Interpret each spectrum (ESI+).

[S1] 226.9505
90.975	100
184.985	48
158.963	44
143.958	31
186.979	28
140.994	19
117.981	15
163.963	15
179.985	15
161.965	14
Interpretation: Reads as inorganic or metal-containing ion. Elutes at 13.5 min.

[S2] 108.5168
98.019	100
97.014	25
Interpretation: Reads as inorganic or metal-containing ion. This scan alone may not settle the call. Elutes at 13.5 min.

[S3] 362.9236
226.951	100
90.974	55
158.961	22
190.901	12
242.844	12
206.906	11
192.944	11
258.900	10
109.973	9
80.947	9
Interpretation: Reads as inorganic or metal-containing ion. Elutes at 13.5 min.

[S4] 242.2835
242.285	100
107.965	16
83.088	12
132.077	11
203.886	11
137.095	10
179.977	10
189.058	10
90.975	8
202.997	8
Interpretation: Ion formula probably C16H36N+. This scan alone may not settle the call. Elutes at 13.6 min.

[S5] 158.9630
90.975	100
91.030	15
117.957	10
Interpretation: Likely salt cluster ion: C2H2O4Na3+. This scan alone may not settle the call. Elutes at 13.6 min.

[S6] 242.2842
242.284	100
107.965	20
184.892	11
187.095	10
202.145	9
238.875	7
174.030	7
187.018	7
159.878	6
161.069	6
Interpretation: Ion formula probably C16H36N+. Elutes at 13.6 min.

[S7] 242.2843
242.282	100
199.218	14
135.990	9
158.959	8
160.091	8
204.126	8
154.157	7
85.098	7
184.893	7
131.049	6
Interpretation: Ion formula probably C16H36N+. Elutes at 13.7 min.

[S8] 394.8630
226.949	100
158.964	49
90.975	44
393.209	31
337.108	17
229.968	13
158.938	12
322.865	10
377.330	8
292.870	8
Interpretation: Reads as inorganic or metal-containing ion. Elutes at 13.7 min.

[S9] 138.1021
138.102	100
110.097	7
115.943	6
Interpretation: Composition C7H12N3+; not identified further. This scan alone may not settle the call. Elutes at 13.7 min.

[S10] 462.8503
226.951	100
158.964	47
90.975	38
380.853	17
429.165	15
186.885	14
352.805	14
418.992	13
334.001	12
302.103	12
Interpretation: Ion formula probably C17H7BrCl2KO4+. This scan alone may not settle the call. Much of the strong signal is not assigned to this ion. Elutes at 13.8 min.

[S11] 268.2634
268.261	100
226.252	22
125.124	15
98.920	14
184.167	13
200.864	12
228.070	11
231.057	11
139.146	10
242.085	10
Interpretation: Ion formula probably C17H34NO+. This scan alone may not settle the call. Elutes at 13.8 min.

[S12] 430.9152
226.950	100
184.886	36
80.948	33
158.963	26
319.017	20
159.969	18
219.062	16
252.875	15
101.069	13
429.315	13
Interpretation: Reads as inorganic or metal-containing ion. This scan alone may not settle the call. Elutes at 13.8 min.

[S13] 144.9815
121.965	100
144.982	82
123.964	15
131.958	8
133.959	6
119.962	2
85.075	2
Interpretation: Reads as inorganic or metal-containing ion. Elutes at 13.8 min.

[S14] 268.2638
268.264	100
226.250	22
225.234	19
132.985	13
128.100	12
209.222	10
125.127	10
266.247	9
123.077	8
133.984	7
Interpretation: Ion formula probably C17H34NO+. This scan alone may not settle the call. Elutes at 13.8 min.

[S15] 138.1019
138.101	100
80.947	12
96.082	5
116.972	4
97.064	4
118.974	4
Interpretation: Ion formula probably C7H12N3+. Elutes at 13.8 min.

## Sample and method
Sample origin: Citrus sinensis
MS platform: maXis 4G
Preparation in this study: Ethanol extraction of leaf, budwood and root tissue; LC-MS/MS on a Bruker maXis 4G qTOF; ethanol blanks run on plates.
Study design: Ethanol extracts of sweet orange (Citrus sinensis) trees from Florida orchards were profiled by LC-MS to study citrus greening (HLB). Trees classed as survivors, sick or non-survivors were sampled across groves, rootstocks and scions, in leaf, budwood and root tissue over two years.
Sample: strain: Hamlin scion; extract: ethanol; material: Roots
Study: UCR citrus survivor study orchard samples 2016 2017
